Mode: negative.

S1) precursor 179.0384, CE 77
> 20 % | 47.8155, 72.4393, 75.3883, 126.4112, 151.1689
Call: Tentative composition C6H11O4S-. This ion alone may not settle the call. Much of the strong signal is not assigned to this ion. Elutes at 11.1 min.

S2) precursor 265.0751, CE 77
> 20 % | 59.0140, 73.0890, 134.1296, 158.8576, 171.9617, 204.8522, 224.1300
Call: Ion formula C10H17O6S-; adduct and structure open. This scan alone may not settle the call. Much of the strong signal is not assigned to this ion. Elutes at 11.1 min.

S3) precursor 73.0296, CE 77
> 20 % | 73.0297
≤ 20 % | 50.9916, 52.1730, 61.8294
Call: Ion formula C3H5O2-; adduct and structure open. This scan alone may not settle the call. Elutes at 11.1 min.

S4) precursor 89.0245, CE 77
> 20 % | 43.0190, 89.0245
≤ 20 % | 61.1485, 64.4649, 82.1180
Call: Ion formula C3H5O3-; adduct and structure open. Elutes at 11.1 min.
Peaks:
- 89.0245 C3H5O3- (precursor)
- 43.0190 C2H3O- loss of CH2O2

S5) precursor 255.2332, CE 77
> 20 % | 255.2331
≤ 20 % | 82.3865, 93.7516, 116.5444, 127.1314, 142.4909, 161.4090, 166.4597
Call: Ion formula C16H31O2-; adduct and structure open. This scan alone may not settle the call. Elutes at 11.1 min.

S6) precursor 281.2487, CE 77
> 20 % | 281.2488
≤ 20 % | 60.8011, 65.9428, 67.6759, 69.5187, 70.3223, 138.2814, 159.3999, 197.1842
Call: Ion formula C18H33O2-; adduct and structure open. This scan alone may not settle the call. Elutes at 11.2 min.

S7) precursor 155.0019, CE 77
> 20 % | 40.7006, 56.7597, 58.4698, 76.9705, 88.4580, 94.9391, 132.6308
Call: Tentative composition C3H7O5S-. This scan alone may not settle the call. Much of the strong signal is not assigned to this ion. Elutes at 11.2 min.

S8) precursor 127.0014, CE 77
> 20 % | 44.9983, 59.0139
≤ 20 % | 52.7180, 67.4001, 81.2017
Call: Likely salt cluster ion: C3H4O4Na-. Elutes at 11.2 min.

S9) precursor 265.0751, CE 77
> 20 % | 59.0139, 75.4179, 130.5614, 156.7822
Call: Ion formula C10H17O6S-; adduct and structure open. This scan alone may not settle the call. Elutes at 11.2 min.
Peaks:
- 59.0139 C2H3O2-

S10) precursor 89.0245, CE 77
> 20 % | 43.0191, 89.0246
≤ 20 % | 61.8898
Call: Ion formula C3H5O3-; adduct and structure open. This scan alone may not settle the call. Elutes at 11.2 min.
Peaks:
- 89.0246 C3H5O3- (precursor)
- 43.0191 C2H3O- loss of CH2O2

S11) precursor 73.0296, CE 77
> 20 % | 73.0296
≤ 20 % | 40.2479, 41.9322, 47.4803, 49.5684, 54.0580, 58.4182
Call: Ion formula C3H5O2-; adduct and structure open. This scan alone may not settle the call. Elutes at 11.2 min.

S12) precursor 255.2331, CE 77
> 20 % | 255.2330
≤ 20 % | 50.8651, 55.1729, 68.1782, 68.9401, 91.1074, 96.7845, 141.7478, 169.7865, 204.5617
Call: Ion formula C16H31O2-; adduct and structure open. This scan alone may not settle the call. Elutes at 11.2 min.

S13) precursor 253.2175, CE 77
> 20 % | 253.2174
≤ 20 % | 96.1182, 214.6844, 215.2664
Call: Tentative composition C16H29O2-. This scan alone may not settle the call. Elutes at 11.2 min.

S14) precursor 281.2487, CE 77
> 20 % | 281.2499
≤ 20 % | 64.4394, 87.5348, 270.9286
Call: Ion formula C18H33O2-; adduct and structure open. This scan alone may not settle the call. Elutes at 11.2 min.

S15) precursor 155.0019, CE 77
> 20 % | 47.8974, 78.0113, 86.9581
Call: Tentative composition C3H7O5S-. This scan alone may not settle the call. Elutes at 11.2 min.

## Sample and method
Species: Escherichia coli
Instrument: Thermo Orbitrap Exploris 240
Run details: strain: clinical isolate; time: 2 h; dose: 4x MIC; material: bacterial cell pellet
Title: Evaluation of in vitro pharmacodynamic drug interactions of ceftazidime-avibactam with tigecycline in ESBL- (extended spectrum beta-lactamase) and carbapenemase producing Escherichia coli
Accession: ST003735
